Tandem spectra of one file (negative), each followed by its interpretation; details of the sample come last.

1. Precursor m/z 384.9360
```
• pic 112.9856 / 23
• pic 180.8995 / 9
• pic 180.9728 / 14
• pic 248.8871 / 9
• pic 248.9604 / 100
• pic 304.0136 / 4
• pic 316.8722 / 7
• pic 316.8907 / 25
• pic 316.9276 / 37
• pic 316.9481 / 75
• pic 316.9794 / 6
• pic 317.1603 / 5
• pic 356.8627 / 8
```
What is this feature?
Reads as inorganic or metal-containing ion. Energy setting: 35.

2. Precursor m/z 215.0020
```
• pic 125.8731 / 10
• pic 135.0451 / 100 C8H7O2- (loss of SO3)
• pic 136.0485 / 6
• pic 161.0581 / 3
```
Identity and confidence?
Ion formula probably C8H7O5S-. Energy setting: 35.
Ranked candidates for C8H8O5S [M-H]-: 4-acetylphenyl hydrogen sulfate, CC(=O)c1ccc(OS(=O)(=O)O)cc1: 10%; 3-acetylphenol sulfate, CC(=O)c1cccc(OS(=O)(=O)O)c1: 3%; not listed: 87%

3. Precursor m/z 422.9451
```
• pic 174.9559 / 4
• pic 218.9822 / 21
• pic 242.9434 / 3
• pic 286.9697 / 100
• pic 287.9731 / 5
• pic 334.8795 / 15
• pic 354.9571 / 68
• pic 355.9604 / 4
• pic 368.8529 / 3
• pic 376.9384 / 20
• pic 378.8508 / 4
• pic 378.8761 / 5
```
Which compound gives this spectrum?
Reads as inorganic or metal-containing ion. Energy setting: 35.

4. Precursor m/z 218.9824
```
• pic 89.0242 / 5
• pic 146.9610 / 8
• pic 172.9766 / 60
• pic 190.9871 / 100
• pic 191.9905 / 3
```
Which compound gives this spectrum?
Reads as inorganic or metal-containing ion. Energy setting: 35.

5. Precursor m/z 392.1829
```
• pic 357.1451 / 7 C19H21N2O5- (loss of H2O + NH3)
• pic 374.1717 / 100 C19H24N3O5- (loss of H2O)
• pic 375.1750 / 14
```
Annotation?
Ion formula probably C19H26N3O6-. Energy setting: 35.
Ranked candidates for C19H27N3O6 [M-H]-: Glu-Phe-Val, CC(C)C(NC(=O)C(Cc1ccccc1)NC(=O)C(N)CCC(=O)O)C(=O)O: 7%; Phe-Val-Glu, CC(C)C(NC(=O)C(N)Cc1ccccc1)C(=O)NC(CCC(=O)O)C(=O)O: 7%; Phe-Glu-Val, CC(C)C(NC(=O)C(CCC(=O)O)NC(=O)C(N)Cc1ccccc1)C(=O)O: 5%; Glu-Val-Phe, CC(C)C(NC(=O)C(N)CCC(=O)O)C(=O)NC(Cc1ccccc1)C(=O)O: 4%; not listed: 77%

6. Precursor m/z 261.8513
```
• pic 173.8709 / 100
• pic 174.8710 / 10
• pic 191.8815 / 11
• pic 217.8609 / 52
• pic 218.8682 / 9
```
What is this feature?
Reads as inorganic or metal-containing ion. Energy setting: 35.

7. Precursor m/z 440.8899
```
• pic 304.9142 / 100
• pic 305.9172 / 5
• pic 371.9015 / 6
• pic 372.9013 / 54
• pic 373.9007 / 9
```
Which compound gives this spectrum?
Reads as inorganic or metal-containing ion. Energy setting: 35.

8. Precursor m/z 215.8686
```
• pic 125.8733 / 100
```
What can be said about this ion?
Reads as inorganic or metal-containing ion. Energy setting: 35.

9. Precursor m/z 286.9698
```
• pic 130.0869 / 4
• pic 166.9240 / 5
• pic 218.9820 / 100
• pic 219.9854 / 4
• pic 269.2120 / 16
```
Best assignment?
Reads as inorganic or metal-containing ion. Energy setting: 35.

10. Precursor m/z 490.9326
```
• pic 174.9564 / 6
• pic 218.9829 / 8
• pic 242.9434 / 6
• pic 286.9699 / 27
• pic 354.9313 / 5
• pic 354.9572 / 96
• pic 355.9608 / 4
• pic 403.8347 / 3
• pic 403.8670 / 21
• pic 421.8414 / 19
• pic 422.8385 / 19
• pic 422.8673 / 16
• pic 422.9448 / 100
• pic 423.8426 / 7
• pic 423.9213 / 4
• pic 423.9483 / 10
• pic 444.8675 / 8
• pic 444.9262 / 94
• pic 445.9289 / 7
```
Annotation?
Reads as inorganic or metal-containing ion. Energy setting: 35.

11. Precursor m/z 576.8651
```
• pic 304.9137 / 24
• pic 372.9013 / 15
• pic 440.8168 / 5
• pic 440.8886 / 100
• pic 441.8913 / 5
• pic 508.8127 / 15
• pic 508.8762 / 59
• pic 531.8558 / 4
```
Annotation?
Reads as inorganic or metal-containing ion. Energy setting: 35.

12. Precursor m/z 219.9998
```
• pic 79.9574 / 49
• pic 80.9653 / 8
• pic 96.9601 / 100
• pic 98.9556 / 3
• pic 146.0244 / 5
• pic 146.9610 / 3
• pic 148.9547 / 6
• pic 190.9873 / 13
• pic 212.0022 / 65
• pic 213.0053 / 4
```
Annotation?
Reads as inorganic or metal-containing ion. Energy setting: 35.

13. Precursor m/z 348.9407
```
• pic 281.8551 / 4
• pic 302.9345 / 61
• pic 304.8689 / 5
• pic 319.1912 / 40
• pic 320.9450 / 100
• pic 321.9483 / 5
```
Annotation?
Reads as inorganic or metal-containing ion. Energy setting: 35.

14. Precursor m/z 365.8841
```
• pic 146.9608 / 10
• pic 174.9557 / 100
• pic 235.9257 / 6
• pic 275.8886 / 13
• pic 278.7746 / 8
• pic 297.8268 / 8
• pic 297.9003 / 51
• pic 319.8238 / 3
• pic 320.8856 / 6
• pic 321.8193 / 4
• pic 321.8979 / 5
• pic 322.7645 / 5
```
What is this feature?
Reads as inorganic or metal-containing ion. Energy setting: 35.

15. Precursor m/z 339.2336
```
• pic 163.1131 / 100 C11H15O-
• pic 164.1164 / 7
• pic 174.9563 / 3
• pic 271.0503 / 11
• pic 292.9058 / 10
• pic 292.9747 / 3
• pic 294.8668 / 10
• pic 296.0107 / 4
• pic 310.9162 / 17
• pic 321.1925 / 4
```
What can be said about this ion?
C23H31O2-; most likely C23H32O2 as [M-H]-. No structure assigned. Likely class: Benzene and substituted derivatives. Energy setting: 35.
Ranked candidates for C23H32O2 [M-H]-: 2,2`-Methylenebis(6-tert-butyl-p-cresol), Cc1cc(Cc2cc(C)cc(C(C)(C)C)c2O)c(O)c(C(C)(C)C)c1: 44%; not listed: 56%
